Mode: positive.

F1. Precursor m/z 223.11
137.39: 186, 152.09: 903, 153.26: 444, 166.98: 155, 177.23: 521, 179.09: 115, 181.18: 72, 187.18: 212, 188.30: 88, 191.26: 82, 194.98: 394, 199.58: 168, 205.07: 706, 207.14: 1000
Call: Best ion formula, uncertain: C11H15N2O3+. The call may need more than this one scan. Retention time: 624 s. Collision energy 35.

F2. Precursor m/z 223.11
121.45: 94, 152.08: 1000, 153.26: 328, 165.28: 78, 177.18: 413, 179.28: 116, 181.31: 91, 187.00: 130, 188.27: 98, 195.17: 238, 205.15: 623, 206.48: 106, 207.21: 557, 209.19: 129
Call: Best ion formula, uncertain: C11H15N2O3+. The call may need more than this one scan. Retention time: 626 s. Collision energy 35.

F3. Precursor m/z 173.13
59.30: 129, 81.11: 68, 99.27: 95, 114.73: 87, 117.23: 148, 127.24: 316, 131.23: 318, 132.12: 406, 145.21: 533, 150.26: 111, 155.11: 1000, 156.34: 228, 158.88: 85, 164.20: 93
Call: Best ion formula, uncertain: C8H17N2O2+. The call may need more than this one scan. Retention time: 628 s. Collision energy 35.

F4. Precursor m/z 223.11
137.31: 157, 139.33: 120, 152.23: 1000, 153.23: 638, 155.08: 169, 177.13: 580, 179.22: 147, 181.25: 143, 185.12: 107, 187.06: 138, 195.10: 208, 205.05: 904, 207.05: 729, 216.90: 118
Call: Best ion formula, uncertain: C11H15N2O3+. The call may need more than this one scan. Retention time: 631 s. Collision energy 35.

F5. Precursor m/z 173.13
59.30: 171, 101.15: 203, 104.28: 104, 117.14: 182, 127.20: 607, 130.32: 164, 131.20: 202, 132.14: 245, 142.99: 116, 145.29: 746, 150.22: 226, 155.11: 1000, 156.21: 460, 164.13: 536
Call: Best ion formula, uncertain: C8H17N2O2+. The call may need more than this one scan. Retention time: 632 s. Collision energy 35.

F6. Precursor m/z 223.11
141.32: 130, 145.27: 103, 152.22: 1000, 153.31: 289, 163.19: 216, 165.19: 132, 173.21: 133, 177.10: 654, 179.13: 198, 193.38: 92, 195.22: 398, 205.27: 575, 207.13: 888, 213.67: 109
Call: Best ion formula, uncertain: C11H15N2O3+. The call may need more than this one scan. Retention time: 634 s. Collision energy 35.

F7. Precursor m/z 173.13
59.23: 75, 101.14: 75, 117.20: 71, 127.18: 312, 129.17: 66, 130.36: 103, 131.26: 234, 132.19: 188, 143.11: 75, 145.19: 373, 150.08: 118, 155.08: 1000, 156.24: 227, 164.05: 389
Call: Best ion formula, uncertain: C8H17N2O2+. The call may need more than this one scan. Retention time: 635 s. Collision energy 35.

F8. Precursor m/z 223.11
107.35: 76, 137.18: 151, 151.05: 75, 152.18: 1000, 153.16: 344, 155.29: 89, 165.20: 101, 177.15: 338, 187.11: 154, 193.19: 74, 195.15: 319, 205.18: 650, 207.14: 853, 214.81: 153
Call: Best ion formula, uncertain: C11H15N2O3+. The call may need more than this one scan. Retention time: 636 s. Collision energy 35.

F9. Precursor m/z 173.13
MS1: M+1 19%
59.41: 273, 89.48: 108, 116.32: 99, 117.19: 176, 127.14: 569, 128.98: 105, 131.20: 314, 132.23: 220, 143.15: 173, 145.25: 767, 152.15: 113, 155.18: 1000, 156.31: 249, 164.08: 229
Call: Best ion formula, uncertain: C8H17N2O2+. The call may need more than this one scan. Retention time: 639 s. Collision energy 35.

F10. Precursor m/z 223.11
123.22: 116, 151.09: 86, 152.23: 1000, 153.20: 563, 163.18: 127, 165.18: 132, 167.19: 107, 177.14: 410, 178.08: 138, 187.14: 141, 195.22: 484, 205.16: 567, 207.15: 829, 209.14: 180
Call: Best ion formula, uncertain: C11H15N2O3+. The call may need more than this one scan. The spectrum may be mixed. Retention time: 639 s. Collision energy 35.

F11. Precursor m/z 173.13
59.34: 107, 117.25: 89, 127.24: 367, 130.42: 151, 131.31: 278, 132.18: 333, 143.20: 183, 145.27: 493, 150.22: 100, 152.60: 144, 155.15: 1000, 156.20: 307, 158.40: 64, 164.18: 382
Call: Best ion formula, uncertain: C8H17N2O2+. The call may need more than this one scan. Retention time: 640 s. Collision energy 35.

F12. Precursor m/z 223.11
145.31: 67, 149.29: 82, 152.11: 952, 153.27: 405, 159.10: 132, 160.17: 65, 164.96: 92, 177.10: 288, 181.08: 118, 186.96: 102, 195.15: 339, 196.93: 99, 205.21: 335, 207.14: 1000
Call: Best ion formula, uncertain: C11H15N2O3+. The call may need more than this one scan. Retention time: 641 s. Collision energy 35.

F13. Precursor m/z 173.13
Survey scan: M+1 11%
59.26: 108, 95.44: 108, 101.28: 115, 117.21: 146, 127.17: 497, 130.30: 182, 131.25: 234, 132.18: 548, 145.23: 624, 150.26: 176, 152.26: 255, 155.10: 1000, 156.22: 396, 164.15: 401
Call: Best ion formula, uncertain: C8H17N2O2+. The call may need more than this one scan. Retention time: 642 s. Collision energy 35.

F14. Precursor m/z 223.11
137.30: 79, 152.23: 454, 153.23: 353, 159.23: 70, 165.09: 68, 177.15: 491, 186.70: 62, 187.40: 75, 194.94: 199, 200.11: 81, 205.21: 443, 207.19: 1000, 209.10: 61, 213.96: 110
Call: Best ion formula, uncertain: C11H15N2O3+. The call may need more than this one scan. Retention time: 646 s. Collision energy 35.

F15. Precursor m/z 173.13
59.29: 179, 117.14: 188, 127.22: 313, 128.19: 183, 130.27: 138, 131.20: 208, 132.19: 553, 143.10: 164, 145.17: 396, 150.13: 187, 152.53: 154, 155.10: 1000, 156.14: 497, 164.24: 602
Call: Best ion formula, uncertain: C8H17N2O2+. The call may need more than this one scan. Retention time: 649 s. Collision energy 35.

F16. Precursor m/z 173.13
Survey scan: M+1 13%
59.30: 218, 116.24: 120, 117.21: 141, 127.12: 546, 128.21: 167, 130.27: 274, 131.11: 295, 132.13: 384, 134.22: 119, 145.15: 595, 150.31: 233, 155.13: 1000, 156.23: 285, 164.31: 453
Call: Best ion formula, uncertain: C8H17N2O2+. The call may need more than this one scan. Retention time: 654 s. Collision energy 35.

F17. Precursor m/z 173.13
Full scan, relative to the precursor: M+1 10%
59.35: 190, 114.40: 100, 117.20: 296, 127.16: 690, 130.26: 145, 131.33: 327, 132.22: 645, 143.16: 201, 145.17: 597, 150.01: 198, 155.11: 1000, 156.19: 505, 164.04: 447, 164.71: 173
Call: Best ion formula, uncertain: C8H17N2O2+. The call may need more than this one scan. Retention time: 656 s. Collision energy 35.

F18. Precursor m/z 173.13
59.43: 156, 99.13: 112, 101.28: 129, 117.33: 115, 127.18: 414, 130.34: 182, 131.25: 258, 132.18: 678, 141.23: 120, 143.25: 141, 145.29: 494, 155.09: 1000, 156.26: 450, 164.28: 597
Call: Best ion formula, uncertain: C8H17N2O2+. The call may need more than this one scan. Retention time: 662 s. Collision energy 35.

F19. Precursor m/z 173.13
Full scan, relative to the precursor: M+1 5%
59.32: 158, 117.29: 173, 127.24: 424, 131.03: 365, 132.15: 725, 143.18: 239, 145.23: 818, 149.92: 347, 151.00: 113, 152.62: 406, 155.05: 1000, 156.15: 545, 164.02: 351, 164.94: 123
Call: Best ion formula, uncertain: C8H17N2O2+. The call may need more than this one scan. Retention time: 674 s. Collision energy 35.

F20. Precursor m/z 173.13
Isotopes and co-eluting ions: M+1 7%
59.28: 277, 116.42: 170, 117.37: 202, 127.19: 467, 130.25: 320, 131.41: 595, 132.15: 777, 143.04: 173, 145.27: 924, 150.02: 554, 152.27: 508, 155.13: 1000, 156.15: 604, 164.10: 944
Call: Best ion formula, uncertain: C8H17N2O2+. The call may need more than this one scan. Retention time: 675 s. Collision energy 35.

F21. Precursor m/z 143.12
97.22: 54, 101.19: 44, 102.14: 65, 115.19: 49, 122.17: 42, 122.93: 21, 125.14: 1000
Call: Best ion formula, uncertain: C7H15N2O+. The call may need more than this one scan. Retention time: 676 s. Collision energy 35.

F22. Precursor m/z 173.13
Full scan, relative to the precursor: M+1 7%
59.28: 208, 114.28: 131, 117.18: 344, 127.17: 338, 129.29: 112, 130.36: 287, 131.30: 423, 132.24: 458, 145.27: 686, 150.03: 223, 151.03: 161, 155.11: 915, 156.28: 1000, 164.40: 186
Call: Best ion formula, uncertain: C8H17N2O2+. The call may need more than this one scan. Retention time: 679 s. Collision energy 35.

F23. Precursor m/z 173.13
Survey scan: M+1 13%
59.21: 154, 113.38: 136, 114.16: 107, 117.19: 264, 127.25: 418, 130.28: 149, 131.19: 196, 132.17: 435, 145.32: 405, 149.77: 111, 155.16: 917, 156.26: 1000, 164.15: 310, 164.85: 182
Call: Best ion formula, uncertain: C8H17N2O2+. The call may need more than this one scan. Retention time: 681 s. Collision energy 35.

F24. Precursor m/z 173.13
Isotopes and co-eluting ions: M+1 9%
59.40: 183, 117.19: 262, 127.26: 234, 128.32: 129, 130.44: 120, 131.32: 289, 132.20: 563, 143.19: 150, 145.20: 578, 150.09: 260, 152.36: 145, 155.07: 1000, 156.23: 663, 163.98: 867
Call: Best ion formula, uncertain: C8H17N2O2+. The call may need more than this one scan. Retention time: 683 s. Collision energy 35.

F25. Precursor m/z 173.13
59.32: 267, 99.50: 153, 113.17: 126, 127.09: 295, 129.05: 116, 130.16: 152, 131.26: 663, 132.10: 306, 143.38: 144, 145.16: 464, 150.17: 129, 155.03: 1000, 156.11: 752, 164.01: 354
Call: Best ion formula, uncertain: C8H17N2O2+. The call may need more than this one scan. Retention time: 686 s. Collision energy 35.

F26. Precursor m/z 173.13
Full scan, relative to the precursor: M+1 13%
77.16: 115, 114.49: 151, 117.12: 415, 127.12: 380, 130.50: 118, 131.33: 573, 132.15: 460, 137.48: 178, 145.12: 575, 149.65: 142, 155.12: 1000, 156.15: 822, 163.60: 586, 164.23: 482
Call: Best ion formula, uncertain: C8H17N2O2+. The call may need more than this one scan. Retention time: 688 s. Collision energy 35.

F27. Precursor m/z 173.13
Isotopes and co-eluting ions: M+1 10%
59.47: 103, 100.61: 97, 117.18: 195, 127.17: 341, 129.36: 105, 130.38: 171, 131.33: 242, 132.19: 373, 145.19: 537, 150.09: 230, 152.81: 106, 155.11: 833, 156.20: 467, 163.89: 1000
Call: Best ion formula, uncertain: C8H17N2O2+. The call may need more than this one scan. Retention time: 689 s. Collision energy 35.

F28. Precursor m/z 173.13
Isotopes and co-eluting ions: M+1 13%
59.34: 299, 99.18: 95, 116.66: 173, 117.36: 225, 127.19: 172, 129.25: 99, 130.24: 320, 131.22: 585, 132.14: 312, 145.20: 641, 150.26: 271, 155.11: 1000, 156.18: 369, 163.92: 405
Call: Best ion formula, uncertain: C8H17N2O2+. The call may need more than this one scan. Retention time: 693 s. Collision energy 35.

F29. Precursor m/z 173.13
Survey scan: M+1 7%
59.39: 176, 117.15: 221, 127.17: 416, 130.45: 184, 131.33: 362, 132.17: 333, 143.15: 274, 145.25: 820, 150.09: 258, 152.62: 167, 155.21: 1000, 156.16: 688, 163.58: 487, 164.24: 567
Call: Best ion formula, uncertain: C8H17N2O2+. The call may need more than this one scan. Retention time: 695 s. Collision energy 35.

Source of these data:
Source given for the study: Spinacia oleracea
MS platform: LTQ-FT (Thermo Fisher Scientific)
Sample: tissue: leaf; cultivar: Kanaji; organism: Spinacia oleracea
Dataset: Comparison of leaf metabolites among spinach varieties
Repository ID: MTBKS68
